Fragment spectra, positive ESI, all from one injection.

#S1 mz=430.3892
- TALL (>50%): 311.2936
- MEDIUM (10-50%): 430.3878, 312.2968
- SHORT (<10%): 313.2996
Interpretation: [M]+ of C25H52NO4; a weak lead is bis(2-hydroxyethyl)-methyl-(2-octadecanoyloxyethyl)azanium, CCCCCCCCCCCCCCCCCC(=O)OCC[N+](C)(CCO)CCO or something close to it. Confidence 0.62. It comes off at 9.6 min.
Peak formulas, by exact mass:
  430.3878 precursor
  311.2936 C20H39O2+
Possible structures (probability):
  bis(2-hydroxyethyl)-methyl-(2-octadecanoyloxyethyl)azanium, CCCCCCCCCCCCCCCCCC(=O)OCC[N+](C)(CCO)CCO as [M]+ 0.62
  2-(2-prop-2-enoxyethoxy)ethyl octadecanoate, C=CCOCCOCCOC(=O)CCCCCCCCCCCCCCCCC as [M+NH4]+ 0.04
  2-[2-[2-(methylamino)ethoxy]ethoxy]ethyl octadecanoate, CCCCCCCCCCCCCCCCCC(=O)OCCOCCOCCNC as [M+H]+ 0.03
  none of these 0.31

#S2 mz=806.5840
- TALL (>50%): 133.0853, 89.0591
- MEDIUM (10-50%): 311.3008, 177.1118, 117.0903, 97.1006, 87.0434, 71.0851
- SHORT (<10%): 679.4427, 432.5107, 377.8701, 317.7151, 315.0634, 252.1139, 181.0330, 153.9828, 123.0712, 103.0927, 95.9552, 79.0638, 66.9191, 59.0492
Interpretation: [M+NH4]+ of C39H80O15; a weak lead is CCCCCCCCCCCOCCOCCOCCOCCOCCOCCOCCOCCOCCOCCOCCOCCOCCOCCO or something close to it. Class: Organooxygen compounds. Confidence 0.51. It comes off at 9.6 min.
Peak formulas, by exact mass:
  181.0330 C5H9O7+
  177.1118 C8H17O4+
  133.0853 C6H13O3+
  117.0903 C6H13O2+
  97.1006 C7H13+
  89.0591 C4H9O2+
  87.0434 C4H7O2+
  71.0851 C5H11+
  59.0492 C3H7O+
Possible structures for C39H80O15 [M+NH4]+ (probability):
  CCCCCCCCCCCOCCOCCOCCOCCOCCOCCOCCOCCOCCOCCOCCOCCOCCOCCO 0.39
  none of these 0.61

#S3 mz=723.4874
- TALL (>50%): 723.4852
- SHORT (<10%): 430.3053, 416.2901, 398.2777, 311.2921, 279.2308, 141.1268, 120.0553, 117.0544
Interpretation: Composition C35H72NaO13+; not identified further. Another ion of the same compound would help confirm this. It comes off at 9.7 min.

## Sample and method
Source given for the study: environmental samples
Instrument: LTQ Orbitrap Elite
Preparation in this study: Water extracted by PPL solid-phase extraction; aerosol collected on quartz fiber filters and extracted; LC-MS/MS in positive mode on LTQ Orbitrap Elite.
Material: seawater or river water
Latitude and longitude as deposited: 32.55 N, 117.08 W
Site: Tijuana River
Extract: PPL solid-phase extraction
Method: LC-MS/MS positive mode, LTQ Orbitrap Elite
Setting: river water (Tijuana River)
Data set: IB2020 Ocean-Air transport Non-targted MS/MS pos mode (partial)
